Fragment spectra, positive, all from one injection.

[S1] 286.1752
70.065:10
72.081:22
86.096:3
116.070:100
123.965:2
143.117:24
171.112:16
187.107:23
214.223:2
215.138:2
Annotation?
[M+H]+ of C13H23N3O4; a weak lead is Ala-Val-Pro, CC(N)C(=O)NC(C(=O)N1CCCC1C(=O)O)C(C)C or something close to it. Likely class: Carboxylic acids and derivatives. Retention 2.6 min.
Peak formulas, by exact mass: 187.107 C8H15N2O3+ loss of C5H9NO | 171.112 C8H15N2O2+ | 143.117 C7H15N2O+ | 116.070 C5H10NO2+ | 72.081 C4H10N+ | 70.065 C4H8N+
Structure candidates for C13H23N3O4 [M+H]+, most likely first: Ala-Val-Pro, CC(N)C(=O)NC(C(=O)N1CCCC1C(=O)O)C(C)C: 0.51 | Val-Ala-Pro, CC(NC(=O)C(N)C(C)C)C(=O)N1CCCC1C(=O)O: 0.04 | CC(C)CC(N)C(=O)NCC(=O)N1CCCC1C(=O)O: 0.04 | other: 0.41

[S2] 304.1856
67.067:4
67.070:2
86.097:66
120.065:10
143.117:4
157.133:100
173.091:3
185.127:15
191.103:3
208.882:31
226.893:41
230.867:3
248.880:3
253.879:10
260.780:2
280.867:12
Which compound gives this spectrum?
Tentative composition C13H26N3O5+. This ion alone may not settle the call. Retention 2.6 min.
Peak formulas, by exact mass: 185.127 C9H17N2O2+ | 157.133 C8H17N2O+ | 143.117 C7H15N2O+ | 120.065 C4H10NO3+ | 86.097 C5H12N+

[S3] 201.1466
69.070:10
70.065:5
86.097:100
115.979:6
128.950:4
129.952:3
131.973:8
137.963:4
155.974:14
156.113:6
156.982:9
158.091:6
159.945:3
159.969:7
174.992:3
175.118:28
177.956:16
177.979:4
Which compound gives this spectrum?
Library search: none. Formula: undetermined. Fragments with one fitting formula: 156.113 C7H14N3O+. Retention 2.9 min.

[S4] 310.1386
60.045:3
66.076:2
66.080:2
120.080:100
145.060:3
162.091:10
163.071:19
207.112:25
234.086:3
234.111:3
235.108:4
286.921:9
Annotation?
Tentative composition C14H20N3O5+. Retention 3.2 min.
Peak formulas, by exact mass: 235.108 C12H15N2O3+ loss of C2H5NO2 | 207.112 C11H15N2O2+ | 163.071 C5H11N2O4+ | 162.091 C10H12NO+ | 120.080 C8H10N+
Structure candidates for C14H19N3O5 [M+H]+, most likely first: Ser-Phe-Gly, NC(CO)C(=O)NC(Cc1ccccc1)C(=O)NCC(=O)O: 0.12 | other: 0.88

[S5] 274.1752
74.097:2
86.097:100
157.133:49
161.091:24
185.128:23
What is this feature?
Likely formula C12H23N3O4 ([M+H]+, ion C12H24N3O4+). Likely class: Polypeptides. Retention 3.3 min.
Peak formulas, by exact mass: 185.128 C9H17N2O2+ loss of C3H7NO2 | 161.091 C6H13N2O3+ | 157.133 C8H17N2O+ | 86.097 C5H12N+
Structure candidates for C12H23N3O4 [M+H]+, most likely first: Ile-Ala-Ala, CCC(C)C(N)C(=O)NC(C)C(=O)NC(C)C(=O)O: 0.13 | Leu-Ala-Ala, CC(C)CC(N)C(=O)NC(C)C(=O)NC(C)C(=O)O: 0.07 | Ala-Ile-Ala, CCC(C)C(NC(=O)C(C)N)C(=O)NC(C)C(=O)O: 0.05 | Ala-Leu-Ala, CC(C)CC(NC(=O)C(C)N)C(=O)NC(C)C(=O)O: 0.03 | other: 0.72

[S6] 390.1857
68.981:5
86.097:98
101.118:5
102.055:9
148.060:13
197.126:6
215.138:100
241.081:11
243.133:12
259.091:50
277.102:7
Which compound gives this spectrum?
[M+H]+ of C16H27N3O8; a weak lead is Leu-Glu-Glu, CC(C)CC(N)C(=O)NC(CCC(=O)O)C(=O)NC(CCC(=O)O)C(=O)O or something close to it. Likely class: Polypeptides. Retention 3.3 min.
Peak formulas, by exact mass: 277.102 C10H17N2O7+ | 259.091 C10H15N2O6+ | 243.133 C11H19N2O4+ | 241.081 C10H13N2O5+ | 215.138 C10H19N2O3+ | 148.060 C5H10NO4+ | 102.055 C4H8NO2+ | 86.097 C5H12N+
Structure candidates for C16H27N3O8 [M+H]+, most likely first: Leu-Glu-Glu, CC(C)CC(N)C(=O)NC(CCC(=O)O)C(=O)NC(CCC(=O)O)C(=O)O: 0.40 | Ile-Glu-Glu, CCC(C)C(N)C(=O)NC(CCC(=O)O)C(=O)NC(CCC(=O)O)C(=O)O: 0.06 | other: 0.54

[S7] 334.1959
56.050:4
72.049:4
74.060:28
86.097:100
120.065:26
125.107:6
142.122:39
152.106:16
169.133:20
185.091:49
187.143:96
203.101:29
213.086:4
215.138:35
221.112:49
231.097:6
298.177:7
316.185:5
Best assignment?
[M+H]+ of C14H27N3O6; a weak lead is Thr-Thr-Ile, CCC(C)C(NC(=O)C(NC(=O)C(N)C(C)O)C(C)O)C(=O)O or something close to it. Retention 3.3 min.
Peak formulas, by exact mass: 316.185 C14H26N3O5+ loss of H2O | 231.097 C9H15N2O5+ | 221.112 C8H17N2O5+ | 215.138 C10H19N2O3+ | 187.143 C9H19N2O2+ | 185.091 C8H13N2O3+ | 169.133 C9H17N2O+ | 152.106 C9H14NO+ | 142.122 C8H16NO+ | 125.107 C7H13N2+ | 120.065 C4H10NO3+ | 86.097 C5H12N+ | 74.060 C3H8NO+

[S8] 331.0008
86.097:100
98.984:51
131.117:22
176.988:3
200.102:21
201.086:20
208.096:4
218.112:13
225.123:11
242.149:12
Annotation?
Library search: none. Formula: undetermined. Fragments with one fitting formula: 86.097 C5H12N+. Possible markers: 86.097 (leucine or isoleucine immonium). Retention 3.5 min.

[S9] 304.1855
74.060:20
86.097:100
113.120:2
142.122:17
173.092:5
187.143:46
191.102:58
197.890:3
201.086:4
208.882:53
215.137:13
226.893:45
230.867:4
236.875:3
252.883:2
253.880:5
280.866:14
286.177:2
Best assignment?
Tentative composition C13H26N3O5+. This spectrum alone may not be enough to confirm it. Retention 3.8 min.
Peak formulas, by exact mass: 201.086 C8H13N2O4+ | 191.102 C7H15N2O4+ | 187.143 C9H19N2O2+ | 173.092 C7H13N2O3+ | 142.122 C8H16NO+ | 86.097 C5H12N+ | 74.060 C3H8NO+
Structure candidates for C13H25N3O5 [M+H]+, most likely first: Val-Ser-Val, CC(C)C(N)C(=O)NC(CO)C(=O)NC(C(=O)O)C(C)C: 0.26 | other: 0.74

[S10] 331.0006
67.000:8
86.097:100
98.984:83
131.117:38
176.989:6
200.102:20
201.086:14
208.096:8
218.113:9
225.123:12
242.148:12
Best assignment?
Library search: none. Formula: undetermined. Fragments with one fitting formula: 86.097 C5H12N+. Possible markers: 86.097 (leucine or isoleucine immonium). Retention 3.8 min.

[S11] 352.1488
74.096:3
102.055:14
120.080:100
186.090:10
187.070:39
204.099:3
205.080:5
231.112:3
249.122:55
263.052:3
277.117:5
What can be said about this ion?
Likely Phe-Glu-Gly, NC(Cc1ccccc1)C(=O)NC(CCC(=O)O)C(=O)NCC(=O)O or a close isomer (C16H21N3O6, [M+H]+). Retention 4.1 min.
Peak formulas, by exact mass: 277.117 C14H17N2O4+ loss of C2H5NO2 | 249.122 C13H17N2O3+ | 187.070 C7H11N2O4+ | 186.090 C12H12NO+ | 120.080 C8H10N+ | 102.055 C4H8NO2+
Structure candidates for C16H21N3O6 [M+H]+, most likely first: Phe-Glu-Gly, NC(Cc1ccccc1)C(=O)NC(CCC(=O)O)C(=O)NCC(=O)O: 0.74 | other: 0.26

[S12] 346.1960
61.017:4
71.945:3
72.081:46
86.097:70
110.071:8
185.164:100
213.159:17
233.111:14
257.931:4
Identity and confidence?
[M+H]+ of C15H27N3O6; a weak lead is Leu-Asp-Val, CC(C)CC(N)C(=O)NC(CC(=O)O)C(=O)NC(C(=O)O)C(C)C or something close to it. Retention 4.3 min.
Peak formulas, by exact mass: 213.159 C11H21N2O2+ | 185.164 C10H21N2O+ | 110.071 C5H8N3+ | 86.097 C5H12N+ | 72.081 C4H10N+

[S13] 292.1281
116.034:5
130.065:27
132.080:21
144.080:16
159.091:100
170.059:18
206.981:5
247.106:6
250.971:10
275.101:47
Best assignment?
Likely Trp-Ser, NC(Cc1c[nH]c2ccccc12)C(=O)NC(CO)C(=O)O or a close isomer (C14H17N3O4, [M+H]+). Retention 4.4 min.
Peak formulas, by exact mass: 275.101 C14H15N2O4+ loss of NH3 | 247.106 C13H15N2O3+ loss of CH3NO | 170.059 C11H8NO+ | 159.091 C10H11N2+ | 144.080 C10H10N+ | 132.080 C9H10N+ | 130.065 C9H8N+ | 116.034 C4H6NO3+
Structure candidates for C14H17N3O4 [M+H]+, most likely first: Trp-Ser, NC(Cc1c[nH]c2ccccc12)C(=O)NC(CO)C(=O)O: 0.73 | other: 0.27

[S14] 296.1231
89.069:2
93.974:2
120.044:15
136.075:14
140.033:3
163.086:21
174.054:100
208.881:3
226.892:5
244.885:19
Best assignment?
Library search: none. Formula candidates: C13H18N3O5+ 0.68. Top candidate: [M+H]+ of C13H17N3O5. If C13H18N3O5+: assigned ions: 174.054 C10H8NO2+, 163.086 C9H11N2O+, 136.075 C8H10NO+, 120.044 C7H6NO+. Retention 4.5 min.

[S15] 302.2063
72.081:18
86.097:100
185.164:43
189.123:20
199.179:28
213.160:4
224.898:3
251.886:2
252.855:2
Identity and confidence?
[M+H]+ of C14H27N3O4; a weak lead is Ile-Val-Ala, CCC(C)C(N)C(=O)NC(C(=O)NC(C)C(=O)O)C(C)C or something close to it. Retention 6.2 min.
Peak formulas, by exact mass: 213.160 C11H21N2O2+ loss of C3H7NO2 | 199.179 C11H23N2O+ | 189.123 C8H17N2O3+ | 185.164 C10H21N2O+ | 86.097 C5H12N+ | 72.081 C4H10N+
Structure candidates for C14H27N3O4 [M+H]+, most likely first: Ile-Val-Ala, CCC(C)C(N)C(=O)NC(C(=O)NC(C)C(=O)O)C(C)C: 0.24 | Val-Ile-Ala, CCC(C)C(NC(=O)C(N)C(C)C)C(=O)NC(C)C(=O)O: 0.04 | Leu-Val-Ala, CC(C)CC(N)C(=O)NC(C(=O)NC(C)C(=O)O)C(C)C: 0.03 | other: 0.69

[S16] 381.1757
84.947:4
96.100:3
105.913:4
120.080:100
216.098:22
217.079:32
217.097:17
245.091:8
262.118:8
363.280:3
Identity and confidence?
Tentative composition C17H25N4O6+. Retention 7.5 min.
Peak formulas, by exact mass: 262.118 C13H16N3O3+ | 245.091 C13H13N2O3+ | 217.097 C12H13N2O2+ | 216.098 C8H14N3O4+ | 120.080 C8H10N+

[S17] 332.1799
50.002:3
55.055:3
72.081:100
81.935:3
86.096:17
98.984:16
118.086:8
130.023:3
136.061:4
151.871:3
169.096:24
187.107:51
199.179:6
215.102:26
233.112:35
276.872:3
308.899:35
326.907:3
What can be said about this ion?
[M+H]+ of C14H25N3O6; a weak lead is Val-Asp-Val, CC(C)C(N)C(=O)NC(CC(=O)O)C(=O)NC(C(=O)O)C(C)C or something close to it. Retention 8.4 min.
Peak formulas, by exact mass: 233.112 C9H17N2O5+ loss of C5H9NO | 215.102 C9H15N2O4+ | 187.107 C8H15N2O3+ | 169.096 C8H13N2O2+ | 118.086 C5H12NO2+ | 86.096 C5H12N+ | 72.081 C4H10N+
Structure candidates for C14H25N3O6 [M+H]+, most likely first: Val-Asp-Val, CC(C)C(N)C(=O)NC(CC(=O)O)C(=O)NC(C(=O)O)C(C)C: 0.59 | other: 0.41

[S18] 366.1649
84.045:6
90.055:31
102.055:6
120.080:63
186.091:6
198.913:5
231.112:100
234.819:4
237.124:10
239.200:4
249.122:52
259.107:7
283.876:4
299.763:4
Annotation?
[M+H]+ of C17H23N3O6; a weak lead is Glu-Phe-Ala, CC(NC(=O)C(Cc1ccccc1)NC(=O)C(N)CCC(=O)O)C(=O)O or something close to it. Retention 8.5 min.
Peak formulas, by exact mass: 259.107 C14H15N2O3+ | 249.122 C13H17N2O3+ | 237.124 C12H17N2O3+ | 231.112 C13H15N2O2+ | 186.091 C12H12NO+ | 120.080 C8H10N+ | 102.055 C4H8NO2+ | 90.055 C3H8NO2+ | 84.045 C4H6NO+
Structure candidates for C17H23N3O6 [M+H]+, most likely first: Glu-Phe-Ala, CC(NC(=O)C(Cc1ccccc1)NC(=O)C(N)CCC(=O)O)C(=O)O: 0.52 | other: 0.48

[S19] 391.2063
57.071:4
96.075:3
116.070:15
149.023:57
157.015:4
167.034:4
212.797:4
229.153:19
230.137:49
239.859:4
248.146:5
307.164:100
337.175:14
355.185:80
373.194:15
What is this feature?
Tentative composition C17H31N2O8+. Retention 8.6 min.
Peak formulas, by exact mass: 355.185 C17H27N2O6+ loss of 2 H2O | 337.175 C17H25N2O5+ loss of 3 H2O | 307.164 C16H23N2O4+ loss of CH8O4 | 230.137 C11H20NO4+ | 229.153 C11H21N2O3+ | 149.023 C8H5O3+ | 116.070 C5H10NO2+

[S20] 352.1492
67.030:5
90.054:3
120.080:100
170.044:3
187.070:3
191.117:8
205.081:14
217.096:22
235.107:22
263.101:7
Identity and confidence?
Likely Phe-Asp-Ala, CC(NC(=O)C(CC(=O)O)NC(=O)C(N)Cc1ccccc1)C(=O)O or a close isomer (C16H21N3O6, [M+H]+). Retention 8.6 min.
Peak formulas, by exact mass: 263.101 C13H15N2O4+ loss of C3H7NO2 | 235.107 C12H15N2O3+ | 217.096 C12H13N2O2+ | 205.081 C7H13N2O5+ | 191.117 C11H15N2O+ | 120.080 C8H10N+
Structure candidates for C16H21N3O6 [M+H]+, most likely first: Phe-Asp-Ala, CC(NC(=O)C(CC(=O)O)NC(=O)C(N)Cc1ccccc1)C(=O)O: 0.73 | other: 0.27

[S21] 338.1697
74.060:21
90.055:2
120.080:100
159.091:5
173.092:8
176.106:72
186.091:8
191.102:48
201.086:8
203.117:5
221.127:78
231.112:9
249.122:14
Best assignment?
[M+H]+ of C16H23N3O5; a weak lead is Phe-Thr-Ala, CC(NC(=O)C(NC(=O)C(N)Cc1ccccc1)C(C)O)C(=O)O or something close to it. Retention 8.7 min.
Peak formulas, by exact mass: 231.112 C13H15N2O2+ | 221.127 C12H17N2O2+ | 203.117 C12H15N2O+ | 201.086 C8H13N2O4+ | 191.102 C7H15N2O4+ | 186.091 C12H12NO+ | 176.106 C11H14NO+ | 173.092 C7H13N2O3+ | 159.091 C10H11N2+ | 120.080 C8H10N+ | 74.060 C3H8NO+
Structure candidates for C16H23N3O5 [M+H]+, most likely first: Phe-Thr-Ala, CC(NC(=O)C(NC(=O)C(N)Cc1ccccc1)C(C)O)C(=O)O: 0.64 | other: 0.36

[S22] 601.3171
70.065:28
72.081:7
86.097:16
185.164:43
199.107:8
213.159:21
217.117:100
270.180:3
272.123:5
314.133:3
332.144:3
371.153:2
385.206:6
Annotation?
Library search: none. Formula: undetermined. Fragments with one fitting formula: 86.097 C5H12N+, 72.081 C4H10N+, 70.065 C4H8N+. Possible markers: 86.097 (leucine or isoleucine immonium), 70.065 (proline immonium). Retention 8.9 min.

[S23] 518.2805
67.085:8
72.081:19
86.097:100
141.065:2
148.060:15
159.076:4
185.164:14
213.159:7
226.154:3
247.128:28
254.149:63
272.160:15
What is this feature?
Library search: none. Formula: undetermined. Fragments with one fitting formula: 86.097 C5H12N+, 72.081 C4H10N+. Possible markers: 86.097 (leucine or isoleucine immonium). Retention 8.9 min.

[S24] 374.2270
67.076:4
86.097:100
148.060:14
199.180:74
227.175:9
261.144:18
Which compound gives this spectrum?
[M+H]+ of C17H31N3O6; a weak lead is Ile-Leu-Glu, CCC(C)C(N)C(=O)NC(CC(C)C)C(=O)NC(CCC(=O)O)C(=O)O or something close to it. Retention 9.1 min.
Peak formulas, by exact mass: 261.144 C11H21N2O5+ | 227.175 C12H23N2O2+ | 199.180 C11H23N2O+ | 148.060 C5H10NO4+ | 86.097 C5H12N+
Structure candidates for C17H31N3O6 [M+H]+, most likely first: Ile-Ile-Glu, CCC(C)C(N)C(=O)NC(C(=O)NC(CCC(=O)O)C(=O)O)C(C)CC: 0.06 | Leu-Leu-Glu, CC(C)CC(N)C(=O)NC(CC(C)C)C(=O)NC(CCC(=O)O)C(=O)O: 0.06 | Ile-Leu-Glu, CCC(C)C(N)C(=O)NC(CC(C)C)C(=O)NC(CCC(=O)O)C(=O)O: 0.05 | other: 0.83

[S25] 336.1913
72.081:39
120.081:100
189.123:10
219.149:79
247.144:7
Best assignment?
[M+H]+ of C17H25N3O4; a weak lead is Phe-Val-Ala, CC(NC(=O)C(NC(=O)C(N)Cc1ccccc1)C(C)C)C(=O)O or something close to it. Retention 9.1 min.
Peak formulas, by exact mass: 247.144 C14H19N2O2+ loss of C3H7NO2 | 219.149 C13H19N2O+ | 189.123 C8H17N2O3+ | 120.081 C8H10N+ | 72.081 C4H10N+
Structure candidates for C17H25N3O4 [M+H]+, most likely first: Phe-Val-Ala, CC(NC(=O)C(NC(=O)C(N)Cc1ccccc1)C(C)C)C(=O)O: 0.37 | Phe-Ala-Val, CC(NC(=O)C(N)Cc1ccccc1)C(=O)NC(C(=O)O)C(C)C: 0.09 | COC(=O)CNC(=O)C(NC(=O)C(N)Cc1ccccc1)C(C)C (in silico): 0.04 | Val-Phe-Ala, CC(NC(=O)C(Cc1ccccc1)NC(=O)C(N)C(C)C)C(=O)O: 0.04 | other: 0.46

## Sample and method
Species: Pseudovibrio ascidiaceicola
Mass spectrometer: Q Exactive Plus
Study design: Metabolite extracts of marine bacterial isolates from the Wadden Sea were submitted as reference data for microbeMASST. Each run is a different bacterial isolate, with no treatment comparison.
Preparation in this study: Bacterial metabolite extracts analysed on a Q Exactive Plus LC-MS/MS.
Sample: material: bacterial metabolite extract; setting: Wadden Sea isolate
Dataset: microbeMASST submission MPI Bremen
